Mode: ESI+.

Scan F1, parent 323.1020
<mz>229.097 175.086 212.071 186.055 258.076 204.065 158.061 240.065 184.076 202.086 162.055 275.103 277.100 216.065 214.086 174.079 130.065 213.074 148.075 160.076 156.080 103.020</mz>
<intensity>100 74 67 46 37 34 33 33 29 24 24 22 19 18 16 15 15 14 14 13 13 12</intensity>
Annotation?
Probably not a sample metabolite as such: calcium adduct ion, CaC14H21NO5+. (p = 0.53). Eluted at 5.2 min.

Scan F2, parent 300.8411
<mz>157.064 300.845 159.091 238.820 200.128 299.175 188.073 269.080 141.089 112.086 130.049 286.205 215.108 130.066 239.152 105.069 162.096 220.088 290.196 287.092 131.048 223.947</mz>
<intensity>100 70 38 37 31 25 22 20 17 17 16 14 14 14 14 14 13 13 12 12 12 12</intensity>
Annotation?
Ion formula probably C8HBrCl2NaO2+. Some main peaks are unassigned, so the spectrum may be mixed. Eluted at 5.4 min.

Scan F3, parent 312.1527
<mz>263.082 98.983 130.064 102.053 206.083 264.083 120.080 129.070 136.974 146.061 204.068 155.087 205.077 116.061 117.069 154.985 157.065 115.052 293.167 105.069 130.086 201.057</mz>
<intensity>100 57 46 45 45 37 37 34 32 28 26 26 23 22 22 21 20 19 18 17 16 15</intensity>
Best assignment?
Small ions: 102.053 C4H8NO2+. Eluted at 6.0 min.

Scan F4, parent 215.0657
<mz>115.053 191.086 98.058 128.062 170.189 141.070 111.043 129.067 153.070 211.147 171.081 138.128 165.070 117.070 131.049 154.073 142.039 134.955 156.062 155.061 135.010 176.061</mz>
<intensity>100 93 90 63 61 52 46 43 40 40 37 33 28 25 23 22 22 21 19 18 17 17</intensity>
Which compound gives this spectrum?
Neutral losses: C3H2O3 to 129.067. Eluted at 7.2 min.

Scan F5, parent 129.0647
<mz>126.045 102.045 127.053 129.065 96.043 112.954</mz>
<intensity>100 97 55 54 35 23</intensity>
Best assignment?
Ion formula probably C5H9N2O2+. Eluted at 7.4 min.

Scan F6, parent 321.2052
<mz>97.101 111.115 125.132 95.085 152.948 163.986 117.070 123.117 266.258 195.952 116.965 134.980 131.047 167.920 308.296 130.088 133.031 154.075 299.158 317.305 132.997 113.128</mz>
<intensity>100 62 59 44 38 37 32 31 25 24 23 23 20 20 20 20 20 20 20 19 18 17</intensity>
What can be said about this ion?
Small ions: 125.132 C9H17+, 123.117 C9H15+, 111.115 C8H15+, 97.101 C7H13+. Eluted at 9.4 min.

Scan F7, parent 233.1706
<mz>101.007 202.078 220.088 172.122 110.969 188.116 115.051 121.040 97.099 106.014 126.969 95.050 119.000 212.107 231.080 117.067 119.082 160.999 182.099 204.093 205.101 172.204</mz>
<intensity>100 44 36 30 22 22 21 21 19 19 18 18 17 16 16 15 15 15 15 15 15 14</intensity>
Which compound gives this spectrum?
Small ions: 97.099 C7H13+. Eluted at 10.8 min.

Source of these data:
Species: Photorhabdus or Xenorhabdus
Mass spectrometer: impact
Preparation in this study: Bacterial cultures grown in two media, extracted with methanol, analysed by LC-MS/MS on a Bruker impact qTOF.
This injection: method: Bruker impact qTOF LC-MS/MS; material: bacterial culture extract; extract: methanol
Study: PhotoXeno Thai screen
